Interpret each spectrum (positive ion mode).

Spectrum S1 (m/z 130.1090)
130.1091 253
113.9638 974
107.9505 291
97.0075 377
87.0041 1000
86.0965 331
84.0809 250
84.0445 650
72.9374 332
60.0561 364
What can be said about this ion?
Likely formula C4H11N5 ([M+H]+, ion C4H12N5+). Much of the strong signal is not assigned to this ion. RT 9.9 min.

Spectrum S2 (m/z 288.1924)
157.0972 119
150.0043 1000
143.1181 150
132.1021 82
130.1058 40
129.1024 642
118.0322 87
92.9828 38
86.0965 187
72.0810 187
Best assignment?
Likely formula C13H25N3O4 ([M+H]+, ion C13H26N3O4+). A better scan would help confirm this. RT 2.1 min.

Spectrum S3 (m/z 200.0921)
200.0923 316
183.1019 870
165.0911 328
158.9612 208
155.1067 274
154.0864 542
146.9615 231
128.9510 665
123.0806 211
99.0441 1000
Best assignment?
Neutral losses: CH2O2 to 154.0864. Tentative composition C9H14NO4+. May be an in-source fragment. RT 1.6 min.

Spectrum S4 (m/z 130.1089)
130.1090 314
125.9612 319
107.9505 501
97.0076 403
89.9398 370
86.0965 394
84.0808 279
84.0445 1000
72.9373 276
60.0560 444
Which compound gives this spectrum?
Likely formula C4H11N5 ([M+H]+, ion C4H12N5+). Much of the strong signal is not assigned to this ion. RT 9.2 min.

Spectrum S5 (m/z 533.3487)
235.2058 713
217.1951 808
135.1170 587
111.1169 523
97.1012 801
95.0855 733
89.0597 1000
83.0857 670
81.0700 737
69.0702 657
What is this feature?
Fragments with one fitting formula: 97.1012 C7H13+, 89.0597 C4H9O2+, 81.0700 C6H9+. Formula candidates: C31H49O7+ (100% of fragment height). RT 5.5 min.

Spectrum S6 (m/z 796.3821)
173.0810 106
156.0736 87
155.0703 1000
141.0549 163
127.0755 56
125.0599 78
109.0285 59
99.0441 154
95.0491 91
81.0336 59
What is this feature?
Fragment formulas: 173.0810 C8H13O4+, 155.0703 C8H11O3+, 141.0549 C7H9O3+, 125.0599 C7H9O2+, 99.0441 C5H7O2+, 95.0491 C6H7O+. Likely formula C32H58O21 ([M+NH4]+, ion C32H62NO21+). RT 2.8 min.

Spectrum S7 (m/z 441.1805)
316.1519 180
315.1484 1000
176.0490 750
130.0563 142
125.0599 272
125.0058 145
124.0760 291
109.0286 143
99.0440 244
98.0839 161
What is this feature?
Fragments with one fitting formula: 125.0599 C7H9O2+, 124.0760 C7H10NO+, 99.0440 C5H7O2+. Formula candidates: C19H29N4O6S+ (95% of fragment height). RT 2.2 min.

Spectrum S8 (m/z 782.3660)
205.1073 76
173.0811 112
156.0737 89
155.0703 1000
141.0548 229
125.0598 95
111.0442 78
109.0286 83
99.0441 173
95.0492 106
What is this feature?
Fragments with one fitting formula: 155.0703 C8H11O3+, 141.0548 C7H9O3+, 99.0441 C5H7O2+. RT 2.6 min.

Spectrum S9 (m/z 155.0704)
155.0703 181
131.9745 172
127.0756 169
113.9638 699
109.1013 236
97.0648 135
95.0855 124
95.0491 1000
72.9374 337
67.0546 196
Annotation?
Neutral losses: CO to 127.0756, C2H4O2 to 95.0491. Fragment formulas: 95.0491 C6H7O+, 67.0546 C5H7+. Likely formula C8H10O3 ([M+H]+, ion C8H11O3+). RT 3.1 min.

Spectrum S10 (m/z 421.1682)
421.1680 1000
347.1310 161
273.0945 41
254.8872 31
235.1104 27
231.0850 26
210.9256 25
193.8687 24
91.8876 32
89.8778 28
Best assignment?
Ion formula C16H30NaO11+; adduct and structure open. Another ion of the same compound would help confirm this. RT 0.7 min.

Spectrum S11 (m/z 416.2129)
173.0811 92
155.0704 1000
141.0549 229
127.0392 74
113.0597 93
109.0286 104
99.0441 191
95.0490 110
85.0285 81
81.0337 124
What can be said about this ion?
Fragments: 155.0704 C8H11O3+, 141.0549 C7H9O3+, 109.0286 C6H5O2+, 99.0441 C5H7O2+, 95.0490 C6H7O+, 81.0337 C5H5O+. Likely formula C16H30O11 ([M+NH4]+, ion C16H34NO11+). Likely class: Organooxygen compounds. RT 0.8 min.

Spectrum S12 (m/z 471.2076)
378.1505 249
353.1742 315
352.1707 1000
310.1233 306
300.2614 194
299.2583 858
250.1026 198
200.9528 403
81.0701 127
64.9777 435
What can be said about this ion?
Likely formula C29H27FN2O3 ([M+H]+, ion C29H28FN2O3+). RT 5.2 min.

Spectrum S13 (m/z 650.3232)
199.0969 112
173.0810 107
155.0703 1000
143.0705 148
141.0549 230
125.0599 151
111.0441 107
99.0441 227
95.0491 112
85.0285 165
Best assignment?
Formula candidates: C26H52NO17+ (96% of fragment height). Top candidate: [M+NH4]+ of C26H48O17. Assuming C26H52NO17+: fragment formulas: 155.0703 C8H11O3+, 141.0549 C7H9O3+, 99.0441 C5H7O2+. RT 2.5 min.

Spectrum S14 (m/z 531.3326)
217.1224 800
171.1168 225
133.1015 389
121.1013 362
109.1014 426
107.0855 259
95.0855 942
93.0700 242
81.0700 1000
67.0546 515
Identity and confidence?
Fragments: 217.1224 C14H17O2+, 95.0855 C7H11+, 81.0700 C6H9+. Tentative composition C31H47O7+. RT 4.7 min.

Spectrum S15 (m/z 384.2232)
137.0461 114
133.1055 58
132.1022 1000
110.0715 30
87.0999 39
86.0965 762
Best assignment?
Fragments with one fitting formula: 137.0461 C5H5N4O+, 132.1022 C6H14NO2+, 86.0965 C5H12N+. Formula candidates: C16H34NO9+ (69% of fragment height). RT 0.4 min.

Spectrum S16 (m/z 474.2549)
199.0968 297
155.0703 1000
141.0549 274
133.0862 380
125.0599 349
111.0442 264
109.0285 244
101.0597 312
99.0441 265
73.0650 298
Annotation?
Tentative composition C19H40NO12+. This spectrum alone may not be enough to confirm it. RT 2.5 min.
Possible structures for C19H36O12 [M+NH4]+ (probability): O=C(CC(=O)OCCOCCOCCOCCO)OCCOCCOCCOCCO (0.12); O=C(CCC(O)C(=O)OCCOCCOCCOCCO)OCCOCCOCCO (in silico) (0.03); other (0.85)

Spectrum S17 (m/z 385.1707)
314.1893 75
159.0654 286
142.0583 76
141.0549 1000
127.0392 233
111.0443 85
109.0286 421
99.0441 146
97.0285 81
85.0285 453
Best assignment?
Fragments: 141.0549 C7H9O3+, 109.0286 C6H5O2+, 85.0285 C4H5O2+. Likely formula C15H28O11 ([M+H]+, ion C15H29O11+). Likely class: Organooxygen compounds. RT 1.0 min.

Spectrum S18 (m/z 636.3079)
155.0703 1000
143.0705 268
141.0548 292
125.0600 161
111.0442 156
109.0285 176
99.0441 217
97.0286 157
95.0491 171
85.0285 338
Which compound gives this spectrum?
Fragments with one fitting formula: 155.0703 C8H11O3+, 141.0548 C7H9O3+, 85.0285 C4H5O2+. Formula candidates: C25H50NO17+ (94% of fragment height). RT 2.3 min.

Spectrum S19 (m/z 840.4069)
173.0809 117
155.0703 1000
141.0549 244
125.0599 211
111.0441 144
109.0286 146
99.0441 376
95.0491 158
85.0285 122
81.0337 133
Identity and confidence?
Fragments with one fitting formula: 155.0703 C8H11O3+, 141.0549 C7H9O3+, 99.0441 C5H7O2+. RT 2.8 min.

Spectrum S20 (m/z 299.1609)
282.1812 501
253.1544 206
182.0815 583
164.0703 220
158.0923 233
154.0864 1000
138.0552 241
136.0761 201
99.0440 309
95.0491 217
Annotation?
Fragments with one fitting formula: 154.0864 C8H12NO2+, 138.0552 C7H8NO2+, 99.0440 C5H7O2+. RT 3.1 min.

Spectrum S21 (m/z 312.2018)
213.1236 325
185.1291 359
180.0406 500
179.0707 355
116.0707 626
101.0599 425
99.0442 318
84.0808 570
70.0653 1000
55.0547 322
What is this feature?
Tentative composition C13H30NO7+. This spectrum alone may not be enough to confirm it. RT 0.6 min.

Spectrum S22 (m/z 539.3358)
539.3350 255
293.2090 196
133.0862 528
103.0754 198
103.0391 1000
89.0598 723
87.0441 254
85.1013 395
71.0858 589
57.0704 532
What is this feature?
Fragments with one fitting formula: 103.0391 C4H7O3+, 89.0598 C4H9O2+, 71.0858 C5H11+. RT 6.1 min.

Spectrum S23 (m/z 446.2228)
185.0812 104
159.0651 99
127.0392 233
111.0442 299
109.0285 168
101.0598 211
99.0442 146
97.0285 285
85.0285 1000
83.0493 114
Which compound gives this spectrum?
Formula candidates: C17H36NO12+ (75% of fragment height). Top candidate: [M+NH4]+ of C17H32O12. Assuming C17H36NO12+: main product ions: 111.0442 C6H7O2+, 97.0285 C5H5O2+, 85.0285 C4H5O2+. RT 1.4 min.

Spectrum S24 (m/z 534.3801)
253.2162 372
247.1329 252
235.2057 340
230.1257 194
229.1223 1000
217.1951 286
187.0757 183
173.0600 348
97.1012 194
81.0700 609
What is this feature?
Formula candidates: C31H52NO6+ (95% of fragment height). Assuming C31H52NO6+: assigned ions: 253.2162 C16H29O2+, 229.1223 C15H17O2+, 81.0700 C6H9+. RT 6.1 min.

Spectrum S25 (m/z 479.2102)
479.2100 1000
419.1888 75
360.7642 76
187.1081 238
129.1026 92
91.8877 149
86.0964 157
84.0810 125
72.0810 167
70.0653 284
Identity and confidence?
Neutral losses: C2H4O2 to 419.1888. Fragments with one fitting formula: 86.0964 C5H12N+, 72.0810 C4H10N+, 70.0653 C4H8N+. RT 2.5 min.

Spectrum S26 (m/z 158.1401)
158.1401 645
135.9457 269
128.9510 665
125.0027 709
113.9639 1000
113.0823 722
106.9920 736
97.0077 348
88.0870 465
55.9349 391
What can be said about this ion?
Neutral losses: C2H7N to 113.0823. Fragments with one fitting formula: 113.0823 C4H9N4+, 88.0870 C3H10N3+. RT 0.5 min.

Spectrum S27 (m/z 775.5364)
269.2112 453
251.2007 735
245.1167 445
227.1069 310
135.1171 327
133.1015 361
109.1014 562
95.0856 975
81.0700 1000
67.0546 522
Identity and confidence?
Peaks explained: 269.2112 C16H29O3+, 251.2007 C16H27O2+, 109.1014 C8H13+, 95.0856 C7H11+, 81.0700 C6H9+, 67.0546 C5H7+. [M+H]+ of C45H74O10, probably Oligomycin C, CCC1C=CC=CCC(C)C(O)C(C)C(=O)C(C)C(O)C(C)C(=O)C(C)C(O)C(C)C=CC(=O)OC2C(C)C(CC1)OC1(CCC(C)C(CC(C)O)O1)C2C. Likely class: Macrolides and analogues. RT 5.9 min.
Possible structures for C45H74O10 [M+H]+ (probability): Oligomycin C, CCC1C=CC=CCC(C)C(O)C(C)C(=O)C(C)C(O)C(C)C(=O)C(C)C(O)C(C)C=CC(=O)OC2C(C)C(CC1)OC1(CCC(C)C(CC(C)O)O1)C2C (0.79); other (0.21)

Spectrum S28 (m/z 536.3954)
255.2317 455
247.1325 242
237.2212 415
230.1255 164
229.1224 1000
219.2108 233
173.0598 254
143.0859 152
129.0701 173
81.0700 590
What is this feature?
Formula candidates: C31H54NO6+ (96% of fragment height). Assuming C31H54NO6+: main product ions: 229.1224 C15H17O2+, 81.0700 C6H9+. RT 6.4 min.

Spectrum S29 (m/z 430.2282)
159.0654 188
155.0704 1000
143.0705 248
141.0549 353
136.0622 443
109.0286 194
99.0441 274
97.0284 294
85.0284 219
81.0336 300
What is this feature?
Peaks explained: 155.0704 C8H11O3+, 141.0549 C7H9O3+. Tentative composition C17H36NO11+. RT 0.5 min.

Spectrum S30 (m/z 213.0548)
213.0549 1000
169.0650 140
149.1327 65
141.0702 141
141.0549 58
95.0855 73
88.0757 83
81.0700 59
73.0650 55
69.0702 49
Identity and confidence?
Neutral losses: CO2 to 169.0650. Assigned ions: 169.0650 C12H9O+, 141.0702 C11H9+. Likely urolithin B, O=c1oc2cc(O)ccc2c2ccccc12 or a close isomer (C13H8O3, [M+H]+). RT 3.9 min.

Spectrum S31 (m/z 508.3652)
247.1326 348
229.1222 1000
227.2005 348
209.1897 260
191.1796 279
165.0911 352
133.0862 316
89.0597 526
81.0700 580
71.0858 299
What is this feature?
Fragments with one fitting formula: 133.0862 C6H13O3+, 89.0597 C4H9O2+, 81.0700 C6H9+. RT 6.0 min.

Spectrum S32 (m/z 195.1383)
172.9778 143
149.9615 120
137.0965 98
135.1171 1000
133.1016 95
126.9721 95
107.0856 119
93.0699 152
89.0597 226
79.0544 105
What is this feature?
Neutral losses: C2H4O2 to 135.1171. Likely formula C12H18O2 ([M+H]+, ion C12H19O2+). RT 2.6 min.

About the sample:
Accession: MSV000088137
